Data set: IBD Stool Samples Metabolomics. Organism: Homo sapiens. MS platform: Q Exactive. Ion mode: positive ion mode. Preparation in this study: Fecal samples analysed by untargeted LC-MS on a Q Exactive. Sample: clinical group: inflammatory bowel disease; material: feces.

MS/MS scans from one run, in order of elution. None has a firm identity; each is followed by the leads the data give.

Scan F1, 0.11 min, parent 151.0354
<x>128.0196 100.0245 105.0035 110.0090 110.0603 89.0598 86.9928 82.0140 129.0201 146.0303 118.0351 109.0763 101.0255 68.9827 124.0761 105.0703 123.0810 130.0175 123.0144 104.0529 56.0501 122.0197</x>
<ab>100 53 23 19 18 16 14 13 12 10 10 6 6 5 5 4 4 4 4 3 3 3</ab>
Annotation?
Likely magnesium adduct ion: MgC5H7N2O2+. A better scan would help confirm this.

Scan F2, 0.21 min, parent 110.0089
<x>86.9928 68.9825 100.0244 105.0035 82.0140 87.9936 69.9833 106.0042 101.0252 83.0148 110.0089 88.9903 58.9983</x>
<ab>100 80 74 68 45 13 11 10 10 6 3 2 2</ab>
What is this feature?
Likely magnesium adduct ion: MgC3H4NO2+.

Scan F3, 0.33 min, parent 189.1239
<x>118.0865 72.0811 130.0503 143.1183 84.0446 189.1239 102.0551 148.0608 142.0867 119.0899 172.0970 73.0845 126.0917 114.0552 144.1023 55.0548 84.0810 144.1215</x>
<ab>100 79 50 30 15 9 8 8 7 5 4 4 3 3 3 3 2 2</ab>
<assignment>"C5H12NO2+ (C3H5NO lost)" "C4H10N+ (C4H7NO3 lost)" "C5H8NO3+ (C3H9N lost)" "C7H15N2O+ (CH2O2 lost)" "C4H6NO+ (C4H11NO2 lost)" "precursor" "C4H8NO2+ (C4H9NO lost)" "" "C7H12NO2+ (CH5NO lost)" "" "C8H14NO3+ (NH3 lost)" "" "" "" "" "" "" ""</assignment>
Identity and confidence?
C8H17N2O3+; most likely C8H16N2O3 as [M+H]+. No structure assigned.

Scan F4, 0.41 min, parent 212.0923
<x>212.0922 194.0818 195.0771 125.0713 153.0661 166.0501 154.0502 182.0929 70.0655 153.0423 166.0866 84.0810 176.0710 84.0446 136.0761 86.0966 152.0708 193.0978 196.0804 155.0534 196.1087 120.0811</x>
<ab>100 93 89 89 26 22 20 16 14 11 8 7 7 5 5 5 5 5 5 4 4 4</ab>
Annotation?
Best ion formula, uncertain: C10H14NO4+.

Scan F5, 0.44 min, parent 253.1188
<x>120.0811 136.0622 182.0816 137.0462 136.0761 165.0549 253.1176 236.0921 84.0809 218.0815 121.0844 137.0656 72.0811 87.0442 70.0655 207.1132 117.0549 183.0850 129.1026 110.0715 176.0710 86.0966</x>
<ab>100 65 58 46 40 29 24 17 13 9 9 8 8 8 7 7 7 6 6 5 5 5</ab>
<assignment>"C8H10N+ (C4H7NO4 lost)" "" "C9H12NO3+ (C3H5NO lost)" "" "C8H10NO+ (C4H7NO3 lost)" "C9H9O3+ (C3H8N2O lost)" "precursor" "C12H14NO4+ (NH3 lost)" "C5H10N+ (C7H7NO4 lost)" "C12H12NO3+ (H2O + NH3 lost)" "" "" "C4H10N+ (C8H7NO4 lost)" "C4H7O2+ (C8H10N2O2 lost)" "C4H8N+ (C8H9NO4 lost)" "C11H15N2O2+ (CH2O2 lost)" "C5H9O3+ (C7H8N2O lost)" "" "C6H13N2O+ (C6H4O3 lost)" "" "C10H10NO2+ (C2H7NO2 lost)" "C5H12N+ (C7H5NO4 lost)"</assignment>
Which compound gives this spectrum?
Tentatively H-Phe-Ser-OH, NC(Cc1ccccc1)C(=O)NC(CO)C(=O)O or a related isomer (C12H16N2O4, [M+H]+). Likely class: Carboxylic acids and derivatives.
Possible structures for C12H16N2O4 [M+H]+ (probability): H-Phe-Ser-OH, NC(Cc1ccccc1)C(=O)NC(CO)C(=O)O, p=40%; CC(N)C(=O)NC(Cc1ccc(O)cc1)C(=O)O, p=7%; other, p=53%

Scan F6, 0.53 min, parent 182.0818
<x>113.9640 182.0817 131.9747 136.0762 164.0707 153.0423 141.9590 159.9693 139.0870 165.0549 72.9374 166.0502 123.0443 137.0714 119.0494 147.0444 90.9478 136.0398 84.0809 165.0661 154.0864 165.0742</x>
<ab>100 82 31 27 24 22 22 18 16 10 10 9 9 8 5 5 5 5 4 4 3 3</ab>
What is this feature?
Ion formula C9H12NO3+; adduct and structure open. Much of the strong signal is not assigned to this ion.

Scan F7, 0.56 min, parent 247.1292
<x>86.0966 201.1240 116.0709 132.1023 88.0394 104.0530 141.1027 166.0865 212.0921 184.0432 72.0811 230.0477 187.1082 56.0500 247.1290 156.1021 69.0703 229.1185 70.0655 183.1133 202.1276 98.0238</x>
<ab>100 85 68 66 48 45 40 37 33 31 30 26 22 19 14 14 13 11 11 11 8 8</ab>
<assignment>"C5H12N+ (C5H7NO5 lost)" "C9H17N2O3+ (CH2O2 lost)" "C5H10NO2+ (C5H9NO3 lost)" "C6H14NO2+ (C4H5NO3 lost)" "C3H6NO2+ (C7H13NO3 lost)" "" "C7H13N2O+ (C3H6O4 lost)" "C9H12NO2+ (CH7NO3 lost)" "C10H14NO4+ (H2O + NH3 lost)" "" "C4H10N+ (C6H9NO5 lost)" "" "C8H15N2O3+ (C2H4O2 lost)" "C3H6N+ (C7H13NO5 lost)" "precursor" "C8H14NO2+ (C2H5NO3 lost)" "C5H9+ (C5H10N2O5 lost)" "C10H17N2O4+ (H2O lost)" "C4H8N+ (C6H11NO5 lost)" "C9H15N2O2+ (CH2O2 + H2O lost)" "" "C4H4NO2+ (C6H15NO3 lost)"</assignment>
Best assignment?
Tentatively Asp-Ile, CCC(C)C(NC(=O)C(N)CC(=O)O)C(=O)O or a related isomer (C10H18N2O5, [M+H]+). Likely class: Carboxylic acids and derivatives.
Possible structures for C10H18N2O5 [M+H]+ (probability): Asp-Ile, CCC(C)C(NC(=O)C(N)CC(=O)O)C(=O)O, p=62%; aspartylleucine, CC(C)CC(NC(=O)C(N)CC(=O)O)C(=O)O, p=11%; other, p=27%

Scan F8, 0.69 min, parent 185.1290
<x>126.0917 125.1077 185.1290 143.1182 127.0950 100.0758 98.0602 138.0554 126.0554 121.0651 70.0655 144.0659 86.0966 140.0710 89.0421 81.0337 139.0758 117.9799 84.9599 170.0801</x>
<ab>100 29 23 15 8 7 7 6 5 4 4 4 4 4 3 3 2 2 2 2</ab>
<assignment>"C7H12NO+ (C2H5NO lost)" "C7H13N2+ (C2H4O2 lost)" "precursor" "C7H15N2O+ (C2H2O lost)" "" "C5H10NO+ (C4H7NO lost)" "C5H8NO+ (C4H9NO lost)" "" "C6H8NO2+ (C3H9N lost)" "C8H9O+ (CH8N2O lost)" "C4H8N+ (C5H9NO2 lost)" "" "" "" "" "" "" "" "" ""</assignment>
Identity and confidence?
C9H17N2O2+; most likely C9H16N2O2 as [M+H]+. No structure assigned.
Possible structures for C9H16N2O2 [M+H]+ (probability): N-[3-(2-oxopyrrolidin-1-yl)propyl]acetamide, CC(=O)NCCCN1CCCC1=O, p=44%; other, p=56%

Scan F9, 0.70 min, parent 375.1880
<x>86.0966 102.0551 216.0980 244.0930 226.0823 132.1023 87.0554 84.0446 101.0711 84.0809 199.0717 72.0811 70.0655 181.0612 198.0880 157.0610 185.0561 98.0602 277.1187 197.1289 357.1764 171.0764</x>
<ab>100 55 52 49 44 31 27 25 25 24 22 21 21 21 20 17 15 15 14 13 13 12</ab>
<assignment>"C5H12N+" "C4H8NO2+" "C8H14N3O4+ (C7H13NO3 lost)" "C9H14N3O5+ (C6H13NO2 lost)" "C9H12N3O4+ (C6H15NO3 lost)" "C6H14NO2+" "C3H7N2O+" "C4H6NO+" "C4H9N2O+" "C5H10N+" "C8H11N2O4+ (C7H16N2O3 lost)" "C4H10N+" "C4H8N+" "C8H9N2O3+ (C7H18N2O4 lost)" "C8H12N3O3+ (C7H15NO4 lost)" "C6H9N2O3+" "C7H9N2O4+ (C8H18N2O3 lost)" "C5H8NO+" "C14H17N2O4+ (CH10N2O3 lost)" "C10H17N2O2+ (C5H10N2O5 lost)" "" "C7H11N2O3+"</assignment>
What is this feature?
Tentatively Asn-Glu-Ile, CCC(C)C(NC(=O)C(CCC(=O)O)NC(=O)C(N)CC(N)=O)C(=O)O or a related isomer (C15H26N4O7, [M+H]+). Likely class: Polypeptides.
Possible structures for C15H26N4O7 [M+H]+ (probability): Asn-Glu-Ile, CCC(C)C(NC(=O)C(CCC(=O)O)NC(=O)C(N)CC(N)=O)C(=O)O, p=34%; Asn-Glu-Leu, CC(C)CC(NC(=O)C(CCC(=O)O)NC(=O)C(N)CC(N)=O)C(=O)O, p=3%; other, p=63%

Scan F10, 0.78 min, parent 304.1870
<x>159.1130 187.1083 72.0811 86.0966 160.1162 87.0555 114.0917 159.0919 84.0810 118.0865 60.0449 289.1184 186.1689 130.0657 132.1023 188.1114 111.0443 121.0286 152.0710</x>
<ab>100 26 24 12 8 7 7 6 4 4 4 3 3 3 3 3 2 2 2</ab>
<assignment>"C7H15N2O2+ (C6H11NO3 lost)" "C8H15N2O3+ (C5H11NO2 lost)" "C4H10N+" "C5H12N+" "" "C3H7N2O+" "C6H12NO+ (C7H14N2O4 lost)" "C10H11N2+ (C3H15NO5 lost)" "C5H10N+" "C5H12NO2+ (C8H14N2O3 lost)" "C2H6NO+" "" "" "" "" "" "" "" ""</assignment>
What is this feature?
Tentatively Ser-Val-Val, CC(C)C(NC(=O)C(NC(=O)C(N)CO)C(C)C)C(=O)O or a related isomer (C13H25N3O5, [M+H]+).
Possible structures for C13H25N3O5 [M+H]+ (probability): Ser-Val-Val, CC(C)C(NC(=O)C(NC(=O)C(N)CO)C(C)C)C(=O)O, p=64%; other, p=36%

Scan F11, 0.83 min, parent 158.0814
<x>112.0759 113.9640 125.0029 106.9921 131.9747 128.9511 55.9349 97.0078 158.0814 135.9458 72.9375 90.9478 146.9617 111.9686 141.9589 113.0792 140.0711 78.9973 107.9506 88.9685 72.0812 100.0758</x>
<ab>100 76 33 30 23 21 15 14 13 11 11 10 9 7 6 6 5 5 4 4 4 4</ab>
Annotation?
C7H12NO3+; most likely C7H11NO3 as [M+H]+. No structure assigned. Much of the strong signal is not assigned to this ion.

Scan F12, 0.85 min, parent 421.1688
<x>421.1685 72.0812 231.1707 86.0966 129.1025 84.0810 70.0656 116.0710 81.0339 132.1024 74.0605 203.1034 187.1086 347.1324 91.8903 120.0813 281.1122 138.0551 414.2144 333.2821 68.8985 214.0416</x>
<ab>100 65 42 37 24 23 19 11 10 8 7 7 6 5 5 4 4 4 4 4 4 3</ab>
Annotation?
Fragments with one fitting formula: 138.0551 C7H8NO2+, 132.1024 C6H14NO2+, 129.1025 C6H13N2O+, 120.0813 C8H10N+, 116.0710 C5H10NO2+, 86.0966 C5H12N+, 84.0810 C5H10N+, 81.0339 C5H5O+, 74.0605 C3H8NO+, 72.0812 C4H10N+, 70.0656 C4H8N+. Often a marker: 86.0966 (leucine or isoleucine immonium), 84.0810 (lysine or pipecolate immonium), 70.0656 (proline immonium); isomers are possible. No formula scored well. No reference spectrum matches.

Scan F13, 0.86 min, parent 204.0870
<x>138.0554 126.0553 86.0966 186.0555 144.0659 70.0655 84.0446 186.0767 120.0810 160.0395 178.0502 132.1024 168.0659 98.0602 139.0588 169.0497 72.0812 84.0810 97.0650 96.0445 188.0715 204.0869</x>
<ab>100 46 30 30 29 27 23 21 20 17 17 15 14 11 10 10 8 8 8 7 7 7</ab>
<assignment>"C7H8NO2+ (CH6O3 lost)" "C6H8NO2+ (C2H6O3 lost)" "C5H12N+ (C3H2O5 lost)" "" "C6H10NO3+ (C2H4O2 lost)" "C4H8N+ (C4H6O5 lost)" "C4H6NO+ (C4H8O4 lost)" "C8H12NO4+ (H2O lost)" "" "" "" "C6H14NO2+ (C2O3 lost)" "C8H10NO3+ (2 H2O lost)" "C5H8NO+ (C3H6O4 lost)" "" "C8H9O4+ (H2O + NH3 lost)" "C4H10N+ (C4H4O5 lost)" "C5H10N+ (C3H4O5 lost)" "C6H9O+ (C2H5NO4 lost)" "C5H6NO+ (C3H8O4 lost)" "" "precursor"</assignment>
Which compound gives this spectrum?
Tentatively N-acetylglucosamine, CC(=O)NC1C(O)OC(CO)C(O)C1O or a related isomer (C8H15NO6, [M+H-H2O]+).
Possible structures for C8H15NO6 [M+H-H2O]+ (probability): N-acetylglucosamine, CC(=O)NC1C(O)OC(CO)C(O)C1O, p=17%; N-Acetyl-D-Mannosamine, CC(=O)NC(C=O)C(O)C(O)C(O)CO, p=5%; CC(=O)NC1C(O)C(O)OC(CO)C1O, p=4%; other, p=74%

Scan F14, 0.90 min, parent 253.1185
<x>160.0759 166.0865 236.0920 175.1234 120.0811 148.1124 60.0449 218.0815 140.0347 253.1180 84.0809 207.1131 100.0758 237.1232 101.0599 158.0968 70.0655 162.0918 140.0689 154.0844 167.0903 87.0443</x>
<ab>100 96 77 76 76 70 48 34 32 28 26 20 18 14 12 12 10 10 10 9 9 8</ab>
<assignment>"C10H10NO+ (C2H7NO3 lost)" "C9H12NO2+ (C3H5NO2 lost)" "C12H14NO4+ (NH3 lost)" "C11H15N2+ (CH2O4 lost)" "C8H10N+ (C4H7NO4 lost)" "C10H14N+ (C2H3NO4 lost)" "C2H6NO+ (C10H11NO3 lost)" "C12H12NO3+ (H2O + NH3 lost)" "C6H6NO3+ (C6H11NO lost)" "precursor" "C5H10N+ (C7H7NO4 lost)" "C11H15N2O2+ (CH2O2 lost)" "C5H10NO+ (C7H7NO3 lost)" "" "C5H9O2+ (C7H8N2O2 lost)" "C11H12N+ (CH5NO4 lost)" "C4H8N+ (C8H9NO4 lost)" "C10H12NO+ (C2H5NO3 lost)" "" "" "" "C4H7O2+ (C8H10N2O2 lost)"</assignment>
What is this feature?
Likely Ser-phe, NC(CO)C(=O)NC(Cc1ccccc1)C(=O)O or a close isomer (C12H16N2O4, [M+H]+). Likely class: Carboxylic acids and derivatives.
Possible structures for C12H16N2O4 [M+H]+ (probability): Ser-phe, NC(CO)C(=O)NC(Cc1ccccc1)C(=O)O, p=74%; other, p=26%

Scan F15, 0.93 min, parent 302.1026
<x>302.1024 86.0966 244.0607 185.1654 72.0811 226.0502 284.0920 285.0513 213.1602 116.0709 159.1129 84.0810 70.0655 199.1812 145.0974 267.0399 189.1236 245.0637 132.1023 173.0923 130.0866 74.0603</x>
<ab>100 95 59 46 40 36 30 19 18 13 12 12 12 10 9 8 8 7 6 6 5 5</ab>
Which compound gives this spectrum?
Precursor loses H2O to 284.0920. Fragments with one fitting formula: 173.0923 C7H13N2O3+, 159.1129 C7H15N2O2+, 145.0974 C6H13N2O2+, 132.1023 C6H14NO2+, 130.0866 C6H12NO2+, 116.0709 C5H10NO2+, 86.0966 C5H12N+, 84.0810 C5H10N+, 74.0603 C3H8NO+, 72.0811 C4H10N+, 70.0655 C4H8N+. Often a marker: 86.0966 (leucine or isoleucine immonium); isomers are possible. No formula scored well. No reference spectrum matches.
